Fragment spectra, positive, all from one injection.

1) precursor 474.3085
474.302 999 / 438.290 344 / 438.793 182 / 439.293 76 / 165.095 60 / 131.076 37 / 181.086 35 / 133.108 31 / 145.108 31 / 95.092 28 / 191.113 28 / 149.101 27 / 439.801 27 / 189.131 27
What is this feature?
Precursor loses 2 H2O to 438.290. Fragments with one fitting formula: 145.108 C5H13N4O+. Retention 7.2 min.

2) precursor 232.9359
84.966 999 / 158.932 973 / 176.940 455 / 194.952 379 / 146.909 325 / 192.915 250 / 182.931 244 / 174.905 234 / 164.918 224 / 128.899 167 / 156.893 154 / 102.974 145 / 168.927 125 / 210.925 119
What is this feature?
Likely inorganic or metal-containing ion. Retention 12.5 min.

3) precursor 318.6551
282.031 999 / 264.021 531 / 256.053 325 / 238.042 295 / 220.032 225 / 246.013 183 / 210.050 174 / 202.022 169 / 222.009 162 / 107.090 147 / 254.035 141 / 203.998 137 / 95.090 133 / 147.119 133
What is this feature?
Unknown. Retention 6.1 min.

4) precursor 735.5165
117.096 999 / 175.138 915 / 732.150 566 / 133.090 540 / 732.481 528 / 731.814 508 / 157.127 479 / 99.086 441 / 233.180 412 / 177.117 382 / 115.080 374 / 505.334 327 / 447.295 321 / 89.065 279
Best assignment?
Not annotated. Retention 9.7 min.

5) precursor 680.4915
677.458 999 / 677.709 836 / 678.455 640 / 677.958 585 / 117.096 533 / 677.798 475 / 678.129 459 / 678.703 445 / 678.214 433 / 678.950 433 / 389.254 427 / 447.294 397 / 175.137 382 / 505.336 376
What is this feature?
No annotation. Retention 10.8 min.

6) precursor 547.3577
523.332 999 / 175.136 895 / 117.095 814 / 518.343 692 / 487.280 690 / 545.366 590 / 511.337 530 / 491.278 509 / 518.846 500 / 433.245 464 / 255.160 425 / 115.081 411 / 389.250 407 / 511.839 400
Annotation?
Precursor loses 2 H2O to 511.337. Retention 7.4 min.

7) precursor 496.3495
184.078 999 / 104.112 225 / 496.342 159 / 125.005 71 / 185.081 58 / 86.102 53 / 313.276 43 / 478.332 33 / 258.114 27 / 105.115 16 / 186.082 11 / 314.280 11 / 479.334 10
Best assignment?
Best ion formula, uncertain: C24H50NO9+. This spectrum alone may not be enough to confirm it. Retention 6.7 min.
Peak assignments: 184.078 C12H10NO+; 313.276 C19H37O3+

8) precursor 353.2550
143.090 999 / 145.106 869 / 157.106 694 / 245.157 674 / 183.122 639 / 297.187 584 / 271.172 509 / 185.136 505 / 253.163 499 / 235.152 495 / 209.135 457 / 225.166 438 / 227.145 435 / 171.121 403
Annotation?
Formula candidates: C21H37O2S+ 0.52. Assuming C21H37O2S+: assigned ions: 271.172 C15H27O2S+, 253.163 C15H25OS+, 245.157 C13H25O2S+, 235.152 C15H23S+, 209.135 C13H21S+, 185.136 C11H21S+, 183.122 C11H19S+, 171.121 C10H19S+, 157.106 C9H17S+, 145.106 C8H17S+, 143.090 C8H15S+. Retention 5.2 min.

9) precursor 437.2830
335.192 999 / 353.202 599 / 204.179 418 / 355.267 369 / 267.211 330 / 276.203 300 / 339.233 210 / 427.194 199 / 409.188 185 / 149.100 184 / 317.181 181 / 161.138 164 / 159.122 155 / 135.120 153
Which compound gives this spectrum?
Best ion formula, uncertain: C27H42KO2+. This ion alone may not settle the call. Some main peaks are unassigned, so the spectrum may be mixed. Retention 5.5 min.

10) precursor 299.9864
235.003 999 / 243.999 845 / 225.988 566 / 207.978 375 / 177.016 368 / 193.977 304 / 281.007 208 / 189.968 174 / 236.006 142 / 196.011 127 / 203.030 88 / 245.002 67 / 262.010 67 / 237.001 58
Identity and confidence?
Likely metal adduct ion. Retention 4.1 min.

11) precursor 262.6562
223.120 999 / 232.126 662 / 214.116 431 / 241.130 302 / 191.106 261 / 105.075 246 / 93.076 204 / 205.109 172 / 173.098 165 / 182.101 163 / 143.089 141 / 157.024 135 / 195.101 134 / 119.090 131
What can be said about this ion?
Not annotated. Retention 5.2 min.

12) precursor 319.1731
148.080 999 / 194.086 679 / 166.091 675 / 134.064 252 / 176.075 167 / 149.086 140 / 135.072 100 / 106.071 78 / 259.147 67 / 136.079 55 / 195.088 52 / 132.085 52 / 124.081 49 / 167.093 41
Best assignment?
Formula candidates: C14H27N2O4S+ 0.21. Retention 4.1 min.

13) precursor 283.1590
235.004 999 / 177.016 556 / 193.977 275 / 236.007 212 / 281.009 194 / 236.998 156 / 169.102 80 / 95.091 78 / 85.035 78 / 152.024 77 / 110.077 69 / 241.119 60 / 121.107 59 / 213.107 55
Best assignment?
Unknown. Retention 4.7 min.

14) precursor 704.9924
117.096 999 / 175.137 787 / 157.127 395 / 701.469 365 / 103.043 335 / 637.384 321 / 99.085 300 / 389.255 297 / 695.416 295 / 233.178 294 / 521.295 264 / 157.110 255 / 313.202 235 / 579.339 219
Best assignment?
Formula candidates: C18H21BrF3N2O19+ 0.50. Retention 8.2 min.

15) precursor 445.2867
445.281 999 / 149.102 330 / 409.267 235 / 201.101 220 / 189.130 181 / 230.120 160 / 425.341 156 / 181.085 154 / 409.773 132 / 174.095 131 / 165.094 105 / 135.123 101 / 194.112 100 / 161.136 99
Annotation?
Precursor loses 2 H2O to 409.267. Retention 7.0 min.

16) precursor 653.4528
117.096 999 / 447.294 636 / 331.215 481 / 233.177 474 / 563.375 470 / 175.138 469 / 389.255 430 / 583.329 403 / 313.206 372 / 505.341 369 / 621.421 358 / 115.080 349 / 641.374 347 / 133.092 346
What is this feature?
No annotation. Retention 8.8 min.

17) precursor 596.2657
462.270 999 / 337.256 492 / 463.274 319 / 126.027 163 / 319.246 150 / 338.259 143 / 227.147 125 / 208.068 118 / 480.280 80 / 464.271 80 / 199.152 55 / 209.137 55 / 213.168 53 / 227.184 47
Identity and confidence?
[M+H]+ of C26H45NO10S2; a weak lead is 3-Sulfocholyltaurine, CC(CCC(=O)NCCS(=O)(=O)O)C1CCC2C3C(O)CC4CC(OS(=O)(=O)O)CCC4(C)C3CC(O)C12C or something close to it. Likely class: Steroids and steroid derivatives. Retention 4.2 min.
Peak assignments: 199.152 C12H23S+; 209.137 C13H21S+; 213.168 C13H25S+; 227.147 C13H23OS+; 227.184 C14H27S+; 480.280 C22H42NO10+
Chance of each structure for C26H45NO10S2 [M+H]+: 0.40 3-Sulfocholyltaurine, CC(CCC(=O)NCCS(=O)(=O)O)C1CCC2C3C(O)CC4CC(OS(=O)(=O)O)CCC4(C)C3CC(O)C12C; 0.13 CC(CCC(=O)NCCS(=O)(=O)O)C1CCC2C3C(OS(=O)(=O)O)CC4CC(O)CCC4(C)C3CC(O)C12C; 0.06 CC(CCC(=O)NCCS(=O)(=O)O)C1CCC2C3C(OS(=O)(=O)O)C(O)C4CC(O)CCC4(C)C3CCC12C; 0.41 not listed

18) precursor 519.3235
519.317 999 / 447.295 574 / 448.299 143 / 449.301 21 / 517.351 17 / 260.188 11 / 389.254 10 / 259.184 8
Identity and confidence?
Formula candidates: C32H43N2O4+ 0.21. Retention 5.3 min.

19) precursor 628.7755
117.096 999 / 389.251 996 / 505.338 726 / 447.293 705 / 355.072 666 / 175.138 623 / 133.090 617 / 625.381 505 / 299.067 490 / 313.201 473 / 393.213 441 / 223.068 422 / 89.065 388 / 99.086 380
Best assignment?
Likely siloxane background ion. A better scan would help confirm this. Retention 9.1 min.

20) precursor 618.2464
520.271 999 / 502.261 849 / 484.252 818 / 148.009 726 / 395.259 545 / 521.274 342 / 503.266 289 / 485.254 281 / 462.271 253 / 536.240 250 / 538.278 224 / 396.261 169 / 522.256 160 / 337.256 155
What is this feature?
[M+Na]+ of C26H45NO10S2; a weak lead is 3-Sulfocholyltaurine, CC(CCC(=O)NCCS(=O)(=O)O)C1CCC2C3C(O)CC4CC(OS(=O)(=O)O)CCC4(C)C3CC(O)C12C or something close to it. Likely class: Steroids and steroid derivatives. Retention 4.2 min.
Peak assignments: 148.009 C4H6NO3S+; 520.271 C26H43NNaO6S+
Chance of each structure for C26H45NO10S2 [M+Na]+: 0.13 3-Sulfocholyltaurine, CC(CCC(=O)NCCS(=O)(=O)O)C1CCC2C3C(O)CC4CC(OS(=O)(=O)O)CCC4(C)C3CC(O)C12C; 0.09 CC(CCC(=O)NCCS(=O)(=O)O)C1CCC2C3C(OS(=O)(=O)O)CC4CC(O)CCC4(C)C3CC(O)C12C; 0.07 CC(CCC(=O)NCCS(=O)(=O)O)C1CCC2C3C(OS(=O)(=O)O)C(O)C4CC(O)CCC4(C)C3CCC12C; 0.71 not listed

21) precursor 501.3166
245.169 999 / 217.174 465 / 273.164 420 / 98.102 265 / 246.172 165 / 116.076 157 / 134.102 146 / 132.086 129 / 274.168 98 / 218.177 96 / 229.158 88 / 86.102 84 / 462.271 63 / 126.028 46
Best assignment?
Formula candidates: C29H45N2O3S+ 0.08. Retention 4.7 min.

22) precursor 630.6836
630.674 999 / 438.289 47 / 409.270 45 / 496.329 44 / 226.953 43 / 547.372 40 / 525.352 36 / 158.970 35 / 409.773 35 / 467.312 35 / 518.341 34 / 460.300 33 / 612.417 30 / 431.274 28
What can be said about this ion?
Likely inorganic or metal-containing ion. A better scan would help confirm this. Retention 11.6 min.

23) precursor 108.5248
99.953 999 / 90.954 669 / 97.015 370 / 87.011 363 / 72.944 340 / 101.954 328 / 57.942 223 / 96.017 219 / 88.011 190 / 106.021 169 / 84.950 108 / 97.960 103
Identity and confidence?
Likely inorganic or metal-containing ion. Retention 12.4 min.

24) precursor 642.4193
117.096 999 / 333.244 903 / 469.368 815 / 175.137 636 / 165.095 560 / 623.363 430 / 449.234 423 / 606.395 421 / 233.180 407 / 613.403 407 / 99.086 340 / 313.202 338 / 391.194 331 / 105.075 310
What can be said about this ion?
Precursor loses 2 H2O to 606.395. Retention 7.6 min.

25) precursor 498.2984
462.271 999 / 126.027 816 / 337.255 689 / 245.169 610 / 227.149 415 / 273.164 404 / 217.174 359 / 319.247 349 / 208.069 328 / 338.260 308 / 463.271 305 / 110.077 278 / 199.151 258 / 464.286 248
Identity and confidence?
Not annotated. Retention 4.7 min.

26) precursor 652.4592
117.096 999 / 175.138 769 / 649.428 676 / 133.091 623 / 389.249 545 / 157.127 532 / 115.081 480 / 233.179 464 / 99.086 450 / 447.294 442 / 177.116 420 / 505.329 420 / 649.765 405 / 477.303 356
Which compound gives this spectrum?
Not annotated. Retention 9.4 min.

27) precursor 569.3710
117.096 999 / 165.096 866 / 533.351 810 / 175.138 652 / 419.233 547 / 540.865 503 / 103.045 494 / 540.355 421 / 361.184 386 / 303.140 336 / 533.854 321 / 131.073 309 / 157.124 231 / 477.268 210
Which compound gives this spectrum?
Precursor loses 2 H2O to 533.351. Fragments with one fitting formula: 157.124 C9H17O2+. Retention 7.4 min.

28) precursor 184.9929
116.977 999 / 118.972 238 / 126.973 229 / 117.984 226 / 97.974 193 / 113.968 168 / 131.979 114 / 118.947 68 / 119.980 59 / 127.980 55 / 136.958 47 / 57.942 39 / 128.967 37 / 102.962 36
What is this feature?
Likely inorganic or metal-containing ion. Retention 12.4 min.

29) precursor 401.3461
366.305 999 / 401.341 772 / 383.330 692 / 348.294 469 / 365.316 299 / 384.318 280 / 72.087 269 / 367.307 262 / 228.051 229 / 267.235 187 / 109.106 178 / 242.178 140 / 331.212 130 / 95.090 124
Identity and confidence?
Precursor loses NH3 to 384.318. Retention 4.8 min.

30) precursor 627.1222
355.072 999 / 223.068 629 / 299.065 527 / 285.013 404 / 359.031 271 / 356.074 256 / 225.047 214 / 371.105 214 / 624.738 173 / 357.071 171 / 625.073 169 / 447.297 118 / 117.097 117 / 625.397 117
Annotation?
Likely siloxane background ion. Retention 9.1 min.

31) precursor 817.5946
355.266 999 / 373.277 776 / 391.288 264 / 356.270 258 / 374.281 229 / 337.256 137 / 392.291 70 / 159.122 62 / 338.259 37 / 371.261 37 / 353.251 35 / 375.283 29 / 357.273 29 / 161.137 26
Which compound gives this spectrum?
Best ion formula, uncertain: C48H81O10+. A better scan would help confirm this. Retention 5.3 min.
Peak assignments: 337.256 C24H33O+; 355.266 C24H35O2+; 373.277 C24H37O3+; 391.288 C24H39O4+
Chance of each structure for C24H40O5 [2M+H]+: 0.30 Muricholic acid, CC(CCC(=O)O)C1CCC2C3C(O)C(O)C4CC(O)CCC4(C)C3CCC12C; 0.06 CC(CCC(=O)O)C1CCC2C3C(O)CC4CC(O)CCC4(C)C3C(O)CC12C; 0.64 not listed

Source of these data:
Organism: Mus musculus
Instrument: impact
Time: day 14 post-infection
Treatment: uninfected control
Material: feces
Method: LC-MS C18 positive ESI, maXis Impact
Infection phase: post
Latitude and longitude as deposited: 32.84 N, 117.26 W
Health: healthy
Extract: 50% methanol
